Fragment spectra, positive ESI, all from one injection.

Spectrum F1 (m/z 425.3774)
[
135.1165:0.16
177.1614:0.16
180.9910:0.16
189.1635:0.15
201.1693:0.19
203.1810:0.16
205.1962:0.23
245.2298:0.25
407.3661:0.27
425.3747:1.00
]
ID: The ion is C30H49O+. RT = 351 s

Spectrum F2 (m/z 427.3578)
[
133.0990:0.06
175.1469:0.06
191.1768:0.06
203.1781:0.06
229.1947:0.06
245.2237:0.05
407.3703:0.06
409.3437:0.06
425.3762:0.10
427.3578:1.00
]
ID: Tentative composition C29H47O2+. Estimated probability 0.79. RT = 354 s.
Structure candidates for C29H46O2 [M+H]+, most likely first: CC1C(O)CCC2(C)C1CCC1(C)C2CC=C2C3CC(C)(C)CCC3(C=O)CCC21C 0.10; CC1CCCC2(C)CCC3(C)C(=CCC4C5(C)CCCC(C)(C(=O)O)C5CCC43C)C12 0.04; CC1(C)CCC2(O)CCC3(C)C(=CCC4C5(C)CCC(=O)C(C)(C)C5CCC43C)C2C1 0.04; other 0.82
Assigned peaks: m/z 427.3578 precursor; m/z 409.3437 C29H45O+; m/z 245.2237 C18H29+; m/z 229.1947 C17H25+; m/z 203.1781 C15H23+; m/z 191.1768 C14H23+; m/z 175.1469 C13H19+; m/z 133.0990 C10H13+

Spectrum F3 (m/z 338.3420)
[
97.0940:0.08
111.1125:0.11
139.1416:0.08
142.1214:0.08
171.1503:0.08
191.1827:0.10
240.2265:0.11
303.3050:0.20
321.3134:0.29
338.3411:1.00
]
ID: Ion C22H44NO+, likely [M+H]+ of C22H43NO; structure open. RT = 355 s

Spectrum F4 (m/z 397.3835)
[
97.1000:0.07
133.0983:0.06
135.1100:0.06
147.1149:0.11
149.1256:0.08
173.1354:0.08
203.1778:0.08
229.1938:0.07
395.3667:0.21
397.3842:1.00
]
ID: Tentative composition C29H49+. A better scan would help confirm this. RT = 357 s

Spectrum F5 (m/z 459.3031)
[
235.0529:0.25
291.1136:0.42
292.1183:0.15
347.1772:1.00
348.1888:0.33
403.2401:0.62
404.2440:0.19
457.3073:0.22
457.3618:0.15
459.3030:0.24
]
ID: Tentatively bis(2,4-ditert-butylphenyl) hydrogen phosphite, CC(C)(C)c1ccc(OP(O)Oc2ccc(C(C)(C)C)cc2C(C)(C)C)c(C(C)(C)C)c1 (C28H43O3P, [M+H]+). Likely class: Benzene and substituted derivatives. Estimated probability 0.50. RT = 359 s.
Structure candidates for C28H43O3P [M+H]+, most likely first: bis(2,4-ditert-butylphenyl) hydrogen phosphite, CC(C)(C)c1ccc(OP(O)Oc2ccc(C(C)(C)C)cc2C(C)(C)C)c(C(C)(C)C)c1 0.50; bis(2,6-ditert-butylphenyl) hydrogen phosphite, CC(C)(C)c1cccc(C(C)(C)C)c1OP(O)Oc1c(C(C)(C)C)cccc1C(C)(C)C 0.03; other 0.47
Assigned peaks: m/z 459.3030 precursor; m/z 403.2401 C24H36O3P+; m/z 347.1772 C20H28O3P+; m/z 291.1136 C16H20O3P+

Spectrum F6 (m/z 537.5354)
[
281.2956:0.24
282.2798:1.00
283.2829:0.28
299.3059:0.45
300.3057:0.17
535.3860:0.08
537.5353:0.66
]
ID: Tentatively N-[2-(hexadecanoylamino)ethyl]hexadecanamide, CCCCCCCCCCCCCCCC(=O)NCCNC(=O)CCCCCCCCCCCCCCC or a related isomer (C34H68N2O2, [M+H]+). Likely class: Fatty Acyls. Estimated probability 0.66. RT = 360 s.
Structure candidates for C34H68N2O2 [M+H]+, most likely first: N-[2-(hexadecanoylamino)ethyl]hexadecanamide, CCCCCCCCCCCCCCCC(=O)NCCNC(=O)CCCCCCCCCCCCCCC 0.66; other 0.34
Assigned peaks: m/z 537.5353 precursor; m/z 299.3059 C18H39N2O+; m/z 282.2798 C18H36NO+; m/z 281.2956 C18H37N2+

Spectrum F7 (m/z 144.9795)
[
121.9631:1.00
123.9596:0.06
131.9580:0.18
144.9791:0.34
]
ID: Reads as inorganic or metal-containing ion. Estimated probability 0.80. RT = 361 s

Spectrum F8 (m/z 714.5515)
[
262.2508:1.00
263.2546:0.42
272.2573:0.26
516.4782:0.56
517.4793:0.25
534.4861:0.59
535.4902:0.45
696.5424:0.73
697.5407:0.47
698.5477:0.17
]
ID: A weak lead: HexCer 34:2;O3, C40H75NO9, [M+H]+. Estimated probability 0.56. RT = 365 s.
Assigned peaks: m/z 696.5424 C40H74NO8+; m/z 535.4902 C38H63O+; m/z 534.4861 C34H64NO3+; m/z 516.4782 C34H62NO2+; m/z 272.2573 C16H34NO2+; m/z 262.2508 C18H32N+

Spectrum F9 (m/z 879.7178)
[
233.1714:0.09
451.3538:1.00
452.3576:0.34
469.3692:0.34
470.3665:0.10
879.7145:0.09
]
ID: Tentative composition C58H96NaO4+. Likely class: Steroids and steroid derivatives. Estimated probability 0.88. RT = 367 s.
Assigned peaks: m/z 879.7145 precursor; m/z 469.3692 C31H49O3+; m/z 233.1714 C12H25O4+

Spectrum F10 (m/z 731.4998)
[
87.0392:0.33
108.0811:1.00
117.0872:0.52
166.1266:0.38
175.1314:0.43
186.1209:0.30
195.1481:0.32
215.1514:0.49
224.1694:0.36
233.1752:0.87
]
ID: Tentative composition C41H73NaO7P+. This ion alone may not settle the call. Estimated probability 0.74. RT = 368 s.
Assigned peaks: m/z 233.1752 C12H25O4+; m/z 175.1314 C9H19O3+

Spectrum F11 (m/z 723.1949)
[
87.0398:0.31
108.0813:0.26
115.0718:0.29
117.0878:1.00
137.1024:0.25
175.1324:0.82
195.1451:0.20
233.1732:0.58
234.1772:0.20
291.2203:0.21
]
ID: Low-mass fragments fit 108.0813 C7H10N+. No confident formula. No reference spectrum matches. RT = 368 s

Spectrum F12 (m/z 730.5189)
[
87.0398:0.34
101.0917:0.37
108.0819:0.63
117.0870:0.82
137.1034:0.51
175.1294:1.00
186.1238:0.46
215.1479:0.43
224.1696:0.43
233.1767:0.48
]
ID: Tentative composition C41H74NNaO6P+. This ion alone may not settle the call. RT = 369 s

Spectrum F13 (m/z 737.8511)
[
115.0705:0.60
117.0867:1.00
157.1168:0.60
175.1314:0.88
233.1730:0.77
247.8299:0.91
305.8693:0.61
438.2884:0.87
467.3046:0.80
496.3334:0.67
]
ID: No confident formula. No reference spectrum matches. RT = 369 s

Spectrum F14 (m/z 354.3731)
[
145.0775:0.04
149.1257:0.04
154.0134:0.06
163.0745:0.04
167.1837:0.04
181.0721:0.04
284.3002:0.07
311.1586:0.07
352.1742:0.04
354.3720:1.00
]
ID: Tentative composition C23H48NO+. A better scan would help confirm this. RT = 370 s

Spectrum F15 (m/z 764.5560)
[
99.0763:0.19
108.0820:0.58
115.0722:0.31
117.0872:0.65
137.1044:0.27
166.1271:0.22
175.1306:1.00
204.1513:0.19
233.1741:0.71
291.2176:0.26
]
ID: A weak lead: HexCer 36:2;O3, C42H79NO9, [M+Na]+. This ion alone may not settle the call. Estimated probability 0.65. RT = 373 s.
Assigned peaks: m/z 233.1741 C12H25O4+; m/z 175.1306 C9H19O3+; m/z 108.0820 C7H10N+

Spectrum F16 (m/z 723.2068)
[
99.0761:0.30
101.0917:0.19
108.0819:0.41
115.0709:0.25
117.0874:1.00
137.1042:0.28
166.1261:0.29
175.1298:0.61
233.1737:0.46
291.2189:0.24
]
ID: Low-mass fragments fit 108.0819 C7H10N+. No confident formula. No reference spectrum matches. RT = 379 s

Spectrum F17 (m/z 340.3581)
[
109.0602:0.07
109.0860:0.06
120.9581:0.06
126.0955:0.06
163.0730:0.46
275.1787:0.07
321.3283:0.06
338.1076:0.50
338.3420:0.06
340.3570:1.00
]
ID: Tentative composition C22H46NO+. A better scan would help confirm this. RT = 380 s

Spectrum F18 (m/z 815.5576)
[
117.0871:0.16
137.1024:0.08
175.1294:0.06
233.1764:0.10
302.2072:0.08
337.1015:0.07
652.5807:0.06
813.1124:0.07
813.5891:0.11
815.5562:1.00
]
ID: Tentative composition C46H81NaO8P+. This ion alone may not settle the call. RT = 381 s

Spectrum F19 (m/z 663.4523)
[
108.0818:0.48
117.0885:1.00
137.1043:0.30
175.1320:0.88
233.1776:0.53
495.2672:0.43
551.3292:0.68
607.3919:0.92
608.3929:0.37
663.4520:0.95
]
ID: The ion is C42H64O4P+. A better scan would help confirm this. RT = 382 s

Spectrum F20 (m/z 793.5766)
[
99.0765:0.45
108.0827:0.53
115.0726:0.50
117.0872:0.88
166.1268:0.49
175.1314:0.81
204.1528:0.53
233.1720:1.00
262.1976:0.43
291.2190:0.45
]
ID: Tentative composition C46H82O8P+. This ion alone may not settle the call. Some main peaks are unassigned, so the spectrum may be mixed. RT = 383 s

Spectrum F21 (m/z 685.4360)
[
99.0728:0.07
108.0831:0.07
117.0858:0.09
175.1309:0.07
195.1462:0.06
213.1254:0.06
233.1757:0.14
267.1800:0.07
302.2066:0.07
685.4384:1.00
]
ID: The ion is C42H63NaO4P+. This ion alone may not settle the call. RT = 383 s

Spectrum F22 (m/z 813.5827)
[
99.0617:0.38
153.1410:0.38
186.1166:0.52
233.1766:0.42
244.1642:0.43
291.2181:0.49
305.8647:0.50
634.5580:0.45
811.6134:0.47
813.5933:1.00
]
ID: Tentative composition C47H83NaO7P+. This ion alone may not settle the call. RT = 384 s

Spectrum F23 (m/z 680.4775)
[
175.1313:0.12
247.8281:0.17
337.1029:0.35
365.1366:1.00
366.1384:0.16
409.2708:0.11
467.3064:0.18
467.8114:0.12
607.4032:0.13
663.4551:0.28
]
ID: Tentative composition C42H67NO4P+. A better scan would help confirm this. Some main peaks are unassigned, so the spectrum may be mixed. RT = 386 s

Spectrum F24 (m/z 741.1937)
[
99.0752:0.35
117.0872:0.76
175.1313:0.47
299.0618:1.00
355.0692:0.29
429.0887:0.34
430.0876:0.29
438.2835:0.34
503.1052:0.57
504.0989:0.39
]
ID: Reads as siloxane background ion. A better scan would help confirm this. Estimated probability 0.93. RT = 387 s

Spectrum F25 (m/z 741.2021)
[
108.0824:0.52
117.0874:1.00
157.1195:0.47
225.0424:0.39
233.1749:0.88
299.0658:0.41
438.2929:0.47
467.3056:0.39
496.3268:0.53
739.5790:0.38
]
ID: Reads as siloxane background ion. A better scan would help confirm this. Estimated probability 0.93. RT = 388 s

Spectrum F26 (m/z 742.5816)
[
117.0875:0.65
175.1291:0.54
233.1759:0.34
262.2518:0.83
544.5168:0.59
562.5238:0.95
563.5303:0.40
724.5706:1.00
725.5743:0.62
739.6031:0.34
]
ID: Likely the lipid HexCer 36:2;O3 (C42H79NO9, [M+H]+). RT = 388 s

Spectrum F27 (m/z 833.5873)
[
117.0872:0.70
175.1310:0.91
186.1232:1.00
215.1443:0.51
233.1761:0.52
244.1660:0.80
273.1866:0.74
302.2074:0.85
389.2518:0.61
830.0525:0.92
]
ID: Tentative composition C48H83NO8P+. What was isolated is the M+1 isotope of that ion. Estimated probability 0.51. RT = 392 s

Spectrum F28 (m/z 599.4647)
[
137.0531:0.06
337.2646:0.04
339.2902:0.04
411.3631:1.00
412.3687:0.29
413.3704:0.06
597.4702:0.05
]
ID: Tentative composition C38H63O5+. A better scan would help confirm this. Estimated probability 0.72. RT = 396 s.
Structure candidates for C38H62O5 [M+H]+, most likely first: CCC(CCC(C)C1CCC2C3C(=O)C=C4CC(OC(=O)CCCCCCCC(=O)O)CCC4(C)C3CCC12C)C(C)C (in silico) 0.10; other 0.90
Assigned peaks: m/z 411.3631 C29H47O+; m/z 339.2902 C21H39O3+

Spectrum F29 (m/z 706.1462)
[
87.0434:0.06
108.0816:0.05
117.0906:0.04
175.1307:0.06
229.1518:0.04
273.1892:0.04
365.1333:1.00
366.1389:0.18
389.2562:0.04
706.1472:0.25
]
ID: Low-mass fragments fit 108.0816 C7H10N+, 87.0434 C4H7O2+. No confident formula. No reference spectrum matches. RT = 398 s

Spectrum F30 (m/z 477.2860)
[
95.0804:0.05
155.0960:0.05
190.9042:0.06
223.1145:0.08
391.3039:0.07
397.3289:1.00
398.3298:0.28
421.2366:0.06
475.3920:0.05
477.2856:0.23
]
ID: Tentative composition C22H46NaO7S+. A better scan would help confirm this. Estimated probability 0.71. RT = 400 s.
Structure candidates for C22H46O7S [M+Na]+, most likely first: 2-[2-(2-hexadecoxyethoxy)ethoxy]ethyl hydrogen sulfate, CCCCCCCCCCCCCCCCOCCOCCOCCOS(=O)(=O)O 0.32; other 0.68
Assigned peaks: m/z 477.2856 precursor; m/z 397.3289 C22H46NaO4+; m/z 391.3039 C21H43O6+

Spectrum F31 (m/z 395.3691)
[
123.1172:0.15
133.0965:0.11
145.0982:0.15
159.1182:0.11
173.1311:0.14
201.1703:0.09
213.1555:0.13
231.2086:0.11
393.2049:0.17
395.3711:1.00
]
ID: Low-mass fragments fit 123.1172 C9H15+. No confident formula. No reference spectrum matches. RT = 403 s

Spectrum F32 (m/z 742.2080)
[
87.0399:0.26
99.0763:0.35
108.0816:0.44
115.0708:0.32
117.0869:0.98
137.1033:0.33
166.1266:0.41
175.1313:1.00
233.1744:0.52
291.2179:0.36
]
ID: Low-mass fragments fit 108.0816 C7H10N+. No confident formula. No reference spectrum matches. RT = 408 s

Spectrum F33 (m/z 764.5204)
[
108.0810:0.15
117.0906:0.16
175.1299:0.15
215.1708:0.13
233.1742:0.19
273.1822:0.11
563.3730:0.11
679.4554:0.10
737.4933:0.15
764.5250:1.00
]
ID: Tentative composition C43H75NO8P+. A better scan would help confirm this. Estimated probability 0.65. RT = 413 s.
Assigned peaks: m/z 764.5250 precursor; m/z 563.3730 C29H56O8P+; m/z 273.1822 C18H25O2+; m/z 233.1742 C12H25O4+; m/z 117.0906 C6H13O2+; m/z 108.0810 C7H10N+

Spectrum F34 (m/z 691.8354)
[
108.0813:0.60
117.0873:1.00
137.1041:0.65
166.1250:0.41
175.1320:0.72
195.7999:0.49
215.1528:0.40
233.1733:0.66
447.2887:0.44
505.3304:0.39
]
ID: Low-mass fragments fit 108.0813 C7H10N+. No confident formula. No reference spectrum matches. RT = 415 s

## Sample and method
Sample origin: Homo sapiens
Instrument: maXis
Material: skin
Clinical group: healthy
Study: DrugMetabolism
